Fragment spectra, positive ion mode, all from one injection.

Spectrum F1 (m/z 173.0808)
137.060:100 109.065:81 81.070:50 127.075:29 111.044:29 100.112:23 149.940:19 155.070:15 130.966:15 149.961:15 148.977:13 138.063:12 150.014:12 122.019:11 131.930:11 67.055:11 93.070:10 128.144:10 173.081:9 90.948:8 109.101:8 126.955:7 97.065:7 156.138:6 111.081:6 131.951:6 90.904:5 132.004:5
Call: C8H13O4+; most likely C8H12O4 as [M+H]+. No structure assigned. Retention 1.4 min.
Annotated peaks: 67.055: C5H7+; 81.070: C6H9+ (loss of C2H4O4); 93.070: C7H9+ (loss of CH4O4); 97.065: C6H9O+ (loss of C2H4O3); 109.065: C7H9O+ (loss of CH2O2 + H2O); 111.044: C6H7O2+ (loss of C2H6O2); 111.081: C7H11O+ (loss of CH2O3); 127.075: C7H11O2+ (loss of CH2O2); 137.060: C8H9O2+ (loss of 2 H2O); 155.070: C8H11O3+ (loss of H2O); 173.081: C8H13O4+ (precursor)

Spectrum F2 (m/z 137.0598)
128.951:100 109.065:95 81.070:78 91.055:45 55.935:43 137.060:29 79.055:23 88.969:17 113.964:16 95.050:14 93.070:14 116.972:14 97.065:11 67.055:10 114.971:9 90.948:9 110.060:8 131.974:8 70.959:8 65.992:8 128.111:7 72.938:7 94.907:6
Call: The ion is C8H9O2+. Retention 1.4 min.
Annotated peaks: 67.055: C5H7+ (loss of C3H2O2); 79.055: C6H7+ (loss of C2H2O2); 81.070: C6H9+ (loss of C2O2); 91.055: C7H7+ (loss of CH2O2); 93.070: C7H9+ (loss of CO2); 95.050: C6H7O+ (loss of C2H2O); 109.065: C7H9O+ (loss of CO); 137.060: C8H9O2+ (precursor)

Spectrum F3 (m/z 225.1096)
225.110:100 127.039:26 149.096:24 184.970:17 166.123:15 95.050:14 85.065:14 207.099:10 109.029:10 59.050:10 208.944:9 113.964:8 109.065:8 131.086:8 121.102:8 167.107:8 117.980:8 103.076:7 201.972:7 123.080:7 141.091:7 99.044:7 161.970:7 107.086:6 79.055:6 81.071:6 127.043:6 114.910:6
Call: C10H18NaO4+; most likely C10H18O4 as [M+Na]+. No structure assigned. A better scan would help confirm this. Retention 1.4 min.
Annotated peaks: 59.050: C3H7O+; 79.055: C6H7+; 81.071: C6H9+; 85.065: C5H9O+; 95.050: C6H7O+; 99.044: C5H7O2+; 103.076: C5H11O2+; 107.086: C8H11+; 109.029: C6H5O2+; 109.065: C7H9O+; 121.102: C9H13+; 123.080: C8H11O+; 127.039: C6H7O3+ (loss of C4H11NaO); 131.086: C10H11+ (loss of H7NaO4); 141.091: C8H13O2+ (loss of C2H5NaO2); 149.096: C10H13O+ (loss of H5NaO3); 167.107: C10H15O2+ (loss of H3NaO2); 207.099: C10H16NaO3+ (loss of H2O); 225.110: C10H18NaO4+ (precursor)

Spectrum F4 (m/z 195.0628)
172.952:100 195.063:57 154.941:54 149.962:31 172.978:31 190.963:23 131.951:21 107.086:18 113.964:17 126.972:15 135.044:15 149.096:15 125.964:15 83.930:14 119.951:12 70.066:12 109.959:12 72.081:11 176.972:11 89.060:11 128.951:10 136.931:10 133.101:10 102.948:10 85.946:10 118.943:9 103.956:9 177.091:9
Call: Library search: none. Formula: undetermined. By mass alone: 89.060 C4H9O2+. Retention 1.4 min.

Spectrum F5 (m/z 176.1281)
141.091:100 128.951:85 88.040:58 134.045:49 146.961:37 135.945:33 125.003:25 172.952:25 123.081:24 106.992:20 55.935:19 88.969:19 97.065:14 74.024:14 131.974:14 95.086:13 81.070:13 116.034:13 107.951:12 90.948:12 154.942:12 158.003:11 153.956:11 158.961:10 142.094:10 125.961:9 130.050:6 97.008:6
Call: The ion is C8H18NO3+. Some main peaks are unassigned, so the spectrum may be mixed. Retention 1.5 min.

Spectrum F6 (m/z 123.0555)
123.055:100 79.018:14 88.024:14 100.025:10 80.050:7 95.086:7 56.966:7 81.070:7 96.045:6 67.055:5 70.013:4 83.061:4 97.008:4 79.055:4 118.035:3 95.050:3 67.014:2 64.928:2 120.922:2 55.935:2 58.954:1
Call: Likely Nicotinamide, NC(=O)c1cccnc1 (C6H6N2O, [M+H]+). Retention 1.5 min.

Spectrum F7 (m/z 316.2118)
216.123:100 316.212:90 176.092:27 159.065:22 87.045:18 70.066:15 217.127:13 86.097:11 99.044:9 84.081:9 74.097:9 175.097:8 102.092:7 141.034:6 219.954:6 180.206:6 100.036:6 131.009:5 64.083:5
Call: C16H30NO5+; most likely C16H29NO5 as [M+H]+. No structure assigned. Retention 1.5 min.
Possible structures for C16H29NO5 [M+H]+ (probability): COC(=O)CCC(=O)OCCN1C(C)(C)CC(O)CC1(C)C 21%; CC1(C)CC(O)CC(C)(C)N1CCOC(=O)CCCC(=O)O (in silico) 6%; C=C(CC(=O)OC)OOCCN1C(C)(C)CC(O)CC1(C)C 5%; COC(=O)CCC(=O)OCCN1C(C)(C)CCC(O)C1(C)C 4%; not listed 64%
Annotated peaks: 70.066: C4H8N+; 74.097: C4H12N+; 84.081: C5H10N+; 86.097: C5H12N+; 87.045: C4H7O2+; 99.044: C5H7O2+; 102.092: C5H12NO+; 159.065: C7H11O4+; 175.097: C8H15O4+; 176.092: C7H14NO4+; 216.123: C10H18NO4+; 316.212: C16H30NO5+ (precursor)

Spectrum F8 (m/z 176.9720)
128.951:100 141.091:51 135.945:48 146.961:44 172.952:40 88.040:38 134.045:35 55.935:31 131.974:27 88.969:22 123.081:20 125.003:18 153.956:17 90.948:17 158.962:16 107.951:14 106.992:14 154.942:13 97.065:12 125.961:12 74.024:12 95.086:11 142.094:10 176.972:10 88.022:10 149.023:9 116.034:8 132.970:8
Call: Probably not a sample metabolite as such: iron adduct ion, FeC3H7NO4+. Retention 1.5 min.

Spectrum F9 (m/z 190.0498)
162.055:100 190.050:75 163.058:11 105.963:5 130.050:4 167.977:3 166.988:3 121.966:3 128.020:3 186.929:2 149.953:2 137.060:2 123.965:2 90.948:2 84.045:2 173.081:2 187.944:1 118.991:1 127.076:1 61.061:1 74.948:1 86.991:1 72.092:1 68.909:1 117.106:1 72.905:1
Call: Likely Kynurenic acid, O=C(O)c1cc(=O)c2ccccc2[nH]1 (C10H7NO3, [M+H]+). Class: Quinolines and derivatives. A better scan would help confirm this. Retention 1.5 min.
Possible structures for C10H7NO3 [M+H]+ (probability): Kynurenic acid, O=C(O)c1cc(=O)c2ccccc2[nH]1 76%; not listed 24%
Annotated peaks: 162.055: C9H8NO2+ (loss of CO); 190.050: C10H8NO3+ (precursor)

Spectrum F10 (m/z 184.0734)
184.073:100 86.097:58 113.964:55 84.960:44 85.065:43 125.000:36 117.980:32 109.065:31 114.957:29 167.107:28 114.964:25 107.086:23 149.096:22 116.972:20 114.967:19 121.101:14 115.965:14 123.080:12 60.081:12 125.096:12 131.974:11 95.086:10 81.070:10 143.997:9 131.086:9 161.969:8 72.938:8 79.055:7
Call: The ion is C5H15NO4P+. Some main peaks are unassigned, so the spectrum may be mixed. Retention 1.5 min.

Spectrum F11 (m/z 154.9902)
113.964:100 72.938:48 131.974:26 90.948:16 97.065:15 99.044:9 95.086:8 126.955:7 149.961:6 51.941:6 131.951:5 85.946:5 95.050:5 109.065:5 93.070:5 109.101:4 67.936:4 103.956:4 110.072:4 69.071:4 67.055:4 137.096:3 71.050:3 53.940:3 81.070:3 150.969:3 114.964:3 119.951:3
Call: Likely inorganic or metal-containing ion. Retention 1.5 min.

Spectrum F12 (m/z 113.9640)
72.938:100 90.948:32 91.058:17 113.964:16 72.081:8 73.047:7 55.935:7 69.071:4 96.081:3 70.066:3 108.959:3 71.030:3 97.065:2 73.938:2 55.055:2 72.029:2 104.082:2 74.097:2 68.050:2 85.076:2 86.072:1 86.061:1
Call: Probably not a sample metabolite as such: iron adduct ion, FeC2H4NO+. Retention 1.6 min.

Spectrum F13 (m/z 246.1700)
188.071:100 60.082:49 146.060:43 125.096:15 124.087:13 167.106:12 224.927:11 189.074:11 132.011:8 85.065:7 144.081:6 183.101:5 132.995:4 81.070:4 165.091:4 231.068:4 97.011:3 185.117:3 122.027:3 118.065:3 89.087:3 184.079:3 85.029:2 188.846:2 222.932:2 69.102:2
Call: The ion is C12H24NO4+. A better scan would help confirm this. Some main peaks are unassigned, so the spectrum may be mixed. Retention 1.6 min.

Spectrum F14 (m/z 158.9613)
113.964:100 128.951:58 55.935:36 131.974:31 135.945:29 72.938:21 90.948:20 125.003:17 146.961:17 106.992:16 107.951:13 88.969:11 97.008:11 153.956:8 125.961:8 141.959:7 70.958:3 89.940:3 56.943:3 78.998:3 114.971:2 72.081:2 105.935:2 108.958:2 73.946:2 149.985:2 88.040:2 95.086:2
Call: Likely inorganic or metal-containing ion. Retention 1.6 min.

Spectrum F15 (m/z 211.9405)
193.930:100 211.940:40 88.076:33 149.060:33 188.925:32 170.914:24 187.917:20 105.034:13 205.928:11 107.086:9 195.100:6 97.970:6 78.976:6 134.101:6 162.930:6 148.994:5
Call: Likely inorganic or metal-containing ion. Retention 1.6 min.

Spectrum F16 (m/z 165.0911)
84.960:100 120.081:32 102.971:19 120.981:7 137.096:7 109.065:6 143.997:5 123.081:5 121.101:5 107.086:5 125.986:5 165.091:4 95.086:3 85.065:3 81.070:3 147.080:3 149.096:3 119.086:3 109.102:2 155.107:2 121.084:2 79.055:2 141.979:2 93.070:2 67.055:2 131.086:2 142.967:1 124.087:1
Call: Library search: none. Formula: undetermined. By mass alone: 137.096 C9H13O+, 123.081 C8H11O+, 121.101 C9H13+, 120.081 C8H10N+, 109.065 C7H9O+. Retention 1.6 min.

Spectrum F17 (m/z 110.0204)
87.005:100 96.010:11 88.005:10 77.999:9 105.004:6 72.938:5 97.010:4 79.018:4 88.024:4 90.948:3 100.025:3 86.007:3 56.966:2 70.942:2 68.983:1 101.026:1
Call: Probably not a sample metabolite as such: magnesium adduct ion, MgC2H4N3O+. A better scan would help confirm this. Retention 1.6 min.

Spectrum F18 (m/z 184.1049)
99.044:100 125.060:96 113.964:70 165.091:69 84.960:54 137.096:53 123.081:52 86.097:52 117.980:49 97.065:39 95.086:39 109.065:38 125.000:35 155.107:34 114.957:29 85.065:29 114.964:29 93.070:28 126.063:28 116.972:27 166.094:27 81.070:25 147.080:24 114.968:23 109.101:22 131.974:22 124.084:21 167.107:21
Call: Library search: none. Formula: undetermined. By mass alone: 109.101 C8H13+, 86.097 C5H12N+, 85.065 C5H9O+. Retention 1.6 min.

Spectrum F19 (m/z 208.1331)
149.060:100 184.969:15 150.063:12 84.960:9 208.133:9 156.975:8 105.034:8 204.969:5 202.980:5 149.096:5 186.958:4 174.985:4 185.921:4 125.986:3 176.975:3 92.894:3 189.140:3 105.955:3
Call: Likely Benzoylcholine, C[N+](C)(C)CCOC(=O)c1ccccc1 (C12H18NO2, [M]+). Class: Benzene and substituted derivatives. Retention 1.6 min.
Possible structures for C12H18NO2 [M]+ (probability): Benzoylcholine, C[N+](C)(C)CCOC(=O)c1ccccc1 81%; not listed 19%
Annotated peaks: 105.034: C7H5O+ benzoyl; 149.060: C9H9O2+ (piece *CCOC(=O)c1ccccc1); 149.096: C10H13O+ (loss of C2H5NO); 208.133: C12H18NO2+ (precursor)

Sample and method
Species: Homo sapiens
MS platform: Q Exactive
Study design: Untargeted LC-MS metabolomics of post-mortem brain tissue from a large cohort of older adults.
Material: brain tissue
Title: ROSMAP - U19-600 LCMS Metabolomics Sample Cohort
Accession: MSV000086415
